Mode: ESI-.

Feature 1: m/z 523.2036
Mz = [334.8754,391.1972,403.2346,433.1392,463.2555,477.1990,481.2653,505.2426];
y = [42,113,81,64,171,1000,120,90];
Best ion formula, uncertain: C22H35O14-. A better scan would help confirm this. (p = 0.80). RT 40.1 min. Collision energy 35.
Annotated peaks: 477.1990 C21H33O12- loss of CH2O2; 391.1972 C18H31O9-

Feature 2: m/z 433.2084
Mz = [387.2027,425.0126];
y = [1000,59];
Best ion formula, uncertain: C20H33O10-. (p = 0.57). RT 40.3 min. Collision energy 35.
Annotated peaks: 387.2027 C19H31O8- loss of CH2O2

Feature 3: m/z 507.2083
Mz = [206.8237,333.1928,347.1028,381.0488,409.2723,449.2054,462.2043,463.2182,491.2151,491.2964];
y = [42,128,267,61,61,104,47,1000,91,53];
Best ion formula, uncertain: C22H35O13-. (p = 0.85). RT 40.4 min. Collision energy 35.
Annotated peaks: 463.2182 C21H35O11- loss of CO2; 333.1928 C16H29O7-

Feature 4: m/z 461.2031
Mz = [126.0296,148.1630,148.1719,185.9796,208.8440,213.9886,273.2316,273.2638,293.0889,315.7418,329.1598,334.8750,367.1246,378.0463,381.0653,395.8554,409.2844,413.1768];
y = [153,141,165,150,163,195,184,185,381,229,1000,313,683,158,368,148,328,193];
Best ion formula, uncertain: C21H33O11-. Some main peaks are unassigned, so the spectrum may be mixed. RT 40.7 min. Collision energy 35.

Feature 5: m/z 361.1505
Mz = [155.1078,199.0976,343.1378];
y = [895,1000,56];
Neutral losses: C6H10O5 to 199.0976. Ranked ion formulas (unconfirmed): C17H21N4O5- 0.11. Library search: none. RT 41.1 min. Collision energy 35.

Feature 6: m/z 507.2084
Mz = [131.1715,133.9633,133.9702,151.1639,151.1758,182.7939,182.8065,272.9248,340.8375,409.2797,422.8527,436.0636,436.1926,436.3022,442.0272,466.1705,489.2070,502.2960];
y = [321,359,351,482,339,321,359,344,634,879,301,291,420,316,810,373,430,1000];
Composition C22H35O13-; not identified further. A better scan would help confirm this. Some main peaks are unassigned, so the spectrum may be mixed. RT 41.2 min. Collision energy 35.

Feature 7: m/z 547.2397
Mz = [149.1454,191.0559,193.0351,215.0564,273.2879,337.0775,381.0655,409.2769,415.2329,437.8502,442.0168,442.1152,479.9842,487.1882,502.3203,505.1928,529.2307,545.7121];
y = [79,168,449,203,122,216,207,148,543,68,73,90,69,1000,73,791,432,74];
Best ion formula, uncertain: C25H39O13-. (p = 0.81). RT 41.6 min. Collision energy 35.
Annotated peaks: 529.2307 C25H37O12- loss of H2O; 505.1928 C22H33O13- loss of C3H6; 415.2329 C21H35O8-; 337.0775 C12H17O11-; 215.0564 C9H11O6-; 193.0351 C6H9O7-; 191.0559 C7H11O6-

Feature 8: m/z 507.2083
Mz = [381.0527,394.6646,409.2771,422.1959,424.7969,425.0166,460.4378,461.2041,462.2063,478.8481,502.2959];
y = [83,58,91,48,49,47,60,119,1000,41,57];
Best ion formula, uncertain: C22H35O13-. A better scan would help confirm this. RT 41.7 min. Collision energy 35.

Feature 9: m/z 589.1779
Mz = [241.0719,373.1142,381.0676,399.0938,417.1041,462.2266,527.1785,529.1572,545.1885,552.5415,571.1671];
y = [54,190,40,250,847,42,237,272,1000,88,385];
Best ion formula, uncertain: C25H33O16-. (p = 0.62). RT 41.8 min. Collision energy 35.
Annotated peaks: 571.1671 C25H31O15- loss of H2O; 545.1885 C24H33O14- loss of CO2; 529.1572 C23H29O14- loss of C2H4O2; 527.1785 C24H31O13- loss of CH2O3; 417.1041 C17H21O12-; 399.0938 C17H19O11-; 381.0676 C13H17O13-; 373.1142 C16H21O10-; 241.0719 C11H13O6-

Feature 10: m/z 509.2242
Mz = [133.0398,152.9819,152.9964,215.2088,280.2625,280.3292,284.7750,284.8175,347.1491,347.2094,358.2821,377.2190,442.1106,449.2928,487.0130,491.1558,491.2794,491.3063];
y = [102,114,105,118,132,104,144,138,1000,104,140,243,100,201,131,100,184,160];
Best ion formula, uncertain: C22H37O13-. Some main peaks are unassigned, so the spectrum may be mixed. RT 42.2 min. Collision energy 35.

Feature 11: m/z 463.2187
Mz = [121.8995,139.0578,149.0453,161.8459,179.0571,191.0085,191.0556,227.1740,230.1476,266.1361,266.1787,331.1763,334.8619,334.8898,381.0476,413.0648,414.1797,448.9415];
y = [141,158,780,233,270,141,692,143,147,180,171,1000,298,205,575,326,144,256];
Ion C21H35O11-, likely [M-H]- of C21H36O11; structure open. Some main peaks are unassigned, so the spectrum may be mixed. RT 42.3 min. Collision energy 35.

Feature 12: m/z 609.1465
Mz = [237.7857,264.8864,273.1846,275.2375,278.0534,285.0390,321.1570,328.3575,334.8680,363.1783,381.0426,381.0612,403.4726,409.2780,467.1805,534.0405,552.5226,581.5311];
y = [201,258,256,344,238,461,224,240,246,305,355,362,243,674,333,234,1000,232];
Composition C27H29O16-; not identified further. Some main peaks are unassigned, so the spectrum may be mixed. RT 42.4 min. Collision energy 35.

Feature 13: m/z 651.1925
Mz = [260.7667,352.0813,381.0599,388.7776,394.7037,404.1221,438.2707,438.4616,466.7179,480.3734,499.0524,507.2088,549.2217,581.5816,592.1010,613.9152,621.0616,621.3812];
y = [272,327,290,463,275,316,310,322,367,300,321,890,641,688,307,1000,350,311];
Best ion formula, uncertain: C30H35O16-. A better scan would help confirm this. Some main peaks are unassigned, so the spectrum may be mixed. RT 42.5 min. Collision energy 35.

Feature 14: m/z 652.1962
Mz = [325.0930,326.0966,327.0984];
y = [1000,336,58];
Best ion formula, uncertain: C30H35O16-. The selected precursor is its M+1 isotope peak. (p = 0.73). RT 42.6 min. Collision energy 35.

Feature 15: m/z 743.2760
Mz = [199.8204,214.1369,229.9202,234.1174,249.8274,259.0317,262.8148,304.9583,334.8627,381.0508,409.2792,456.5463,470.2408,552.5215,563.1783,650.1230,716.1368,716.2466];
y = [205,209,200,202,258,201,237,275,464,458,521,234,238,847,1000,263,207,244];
Best ion formula, uncertain: C34H47O18-. Some main peaks are unassigned, so the spectrum may be mixed. RT 42.6 min. Collision energy 35.

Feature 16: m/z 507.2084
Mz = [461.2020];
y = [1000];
Best ion formula, uncertain: C22H35O13-. A better scan would help confirm this. (p = 0.76). RT 43.1 min. Collision energy 35.
Annotated peaks: 461.2020 C21H33O11- loss of CH2O2

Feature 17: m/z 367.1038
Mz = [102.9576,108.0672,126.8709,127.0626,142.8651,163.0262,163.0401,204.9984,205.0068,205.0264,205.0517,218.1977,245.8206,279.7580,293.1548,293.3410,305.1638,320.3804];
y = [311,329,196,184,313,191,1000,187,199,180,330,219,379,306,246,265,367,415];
Best ion formula, uncertain: C17H19O9-. Some main peaks are unassigned, so the spectrum may be mixed. RT 43.2 min. Collision energy 35.

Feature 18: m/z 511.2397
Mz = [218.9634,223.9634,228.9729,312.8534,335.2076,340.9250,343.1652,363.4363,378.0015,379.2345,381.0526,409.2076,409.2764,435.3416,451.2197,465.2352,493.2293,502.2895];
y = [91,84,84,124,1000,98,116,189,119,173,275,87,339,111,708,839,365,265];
Best ion formula, uncertain: C22H39O13-. (p = 0.88). RT 43.2 min. Collision energy 35.
Annotated peaks: 493.2293 C22H37O12- loss of H2O; 465.2352 C21H37O11- loss of CH2O2; 451.2197 C20H35O11- loss of C2H4O2; 409.2076 C18H33O10-; 379.2345 C18H35O8-; 335.2076 C16H31O7-; 218.9634 C2H3O12-

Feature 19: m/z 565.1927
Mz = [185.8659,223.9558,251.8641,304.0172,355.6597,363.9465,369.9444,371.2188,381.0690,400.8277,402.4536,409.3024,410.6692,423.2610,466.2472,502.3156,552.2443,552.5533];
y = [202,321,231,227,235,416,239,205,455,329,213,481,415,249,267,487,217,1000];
Best ion formula, uncertain: C27H33O13-. Some main peaks are unassigned, so the spectrum may be mixed. RT 43.3 min. Collision energy 35.

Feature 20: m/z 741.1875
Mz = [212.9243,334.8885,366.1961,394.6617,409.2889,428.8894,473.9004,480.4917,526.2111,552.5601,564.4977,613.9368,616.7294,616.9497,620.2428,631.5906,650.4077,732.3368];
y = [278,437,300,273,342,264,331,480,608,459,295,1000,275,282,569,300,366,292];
Best ion formula, uncertain: C32H37O20-. Some main peaks are unassigned, so the spectrum may be mixed. RT 44.0 min. Collision energy 35.

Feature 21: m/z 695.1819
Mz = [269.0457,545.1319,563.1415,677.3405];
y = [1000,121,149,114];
Ion C31H35O18-, likely [M-H]- of C31H36O18; structure open. Class: Flavonoids. (p = 0.89) The spectrum may be mixed. RT 44.0 min. Collision energy 35.
Annotated peaks: 563.1415 C26H27O14-; 545.1319 C26H25O13-; 269.0457 C15H9O5-

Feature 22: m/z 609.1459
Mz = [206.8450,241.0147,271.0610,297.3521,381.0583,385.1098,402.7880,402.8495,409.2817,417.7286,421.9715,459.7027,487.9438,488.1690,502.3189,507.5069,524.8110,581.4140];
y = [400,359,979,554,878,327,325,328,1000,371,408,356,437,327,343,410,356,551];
Composition C27H29O16-; not identified further. Some main peaks are unassigned, so the spectrum may be mixed. RT 44.1 min. Collision energy 35.

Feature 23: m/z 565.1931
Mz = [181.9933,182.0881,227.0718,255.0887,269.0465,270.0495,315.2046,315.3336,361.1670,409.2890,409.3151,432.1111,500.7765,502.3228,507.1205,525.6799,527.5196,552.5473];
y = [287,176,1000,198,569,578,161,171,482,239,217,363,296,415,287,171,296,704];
Best ion formula, uncertain: C27H33O13-. A better scan would help confirm this. Some main peaks are unassigned, so the spectrum may be mixed. RT 44.4 min. Collision energy 35.

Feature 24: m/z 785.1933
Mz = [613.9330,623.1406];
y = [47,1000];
Tentatively COc1cc(C=CC(=O)OCC2OC(Oc3c(-c4ccc(O)cc4)oc4cc(OC5OC(CO)C(O)C(O)C5O)cc(O)c4c3=O)C(O)C(O)C2O)ccc1O or a related isomer (C37H38O19, [M-H]-). Class: Flavonoids. (p = 0.52). RT 44.9 min. Collision energy 35.
Annotated peaks: 623.1406 C31H27O14-
Candidates for C37H38O19 [M-H]-, with the chance of each: COc1cc(C=CC(=O)OCC2OC(Oc3c(-c4ccc(O)cc4)oc4cc(OC5OC(CO)C(O)C(O)C5O)cc(O)c4c3=O)C(O)C(O)C2O)ccc1O 0.40; COc1ccc(-c2oc3cc(OC4OC(CO)C(O)C(O)C4O)cc(O)c3c(=O)c2OC2OC(COC(=O)C=Cc3ccc(O)c(O)c3)C(O)C(O)C2O)cc1 (in silico) 0.04; COc1cc(C=CC(=O)OC2C(CO)OC(Oc3c(-c4ccc(O)cc4)oc4cc(OC5OC(CO)C(O)C(O)C5O)cc(O)c4c3=O)C(O)C2O)ccc1O 0.03; not listed 0.53

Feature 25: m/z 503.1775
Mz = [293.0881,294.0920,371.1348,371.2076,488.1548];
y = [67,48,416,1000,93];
Best ion formula, uncertain: C22H31O13-. (p = 0.54) The spectrum may be mixed. RT 45.4 min. Collision energy 35.
Annotated peaks: 371.2076 C19H31O7-; 371.1348 C17H23O9-; 293.0881 C11H17O9-

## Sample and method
Listed for the study as a whole: Petroselinum crispum, blank sample
Acquired on: LTQ-FT (Thermo Fisher Scientific)
Run details: treatment: greenhouse grown, 15N labeled; organism: Petroselinum crispum; tissue: shoot; cultivar: Paramount
Project: LC-MS analysis of parsley
Repository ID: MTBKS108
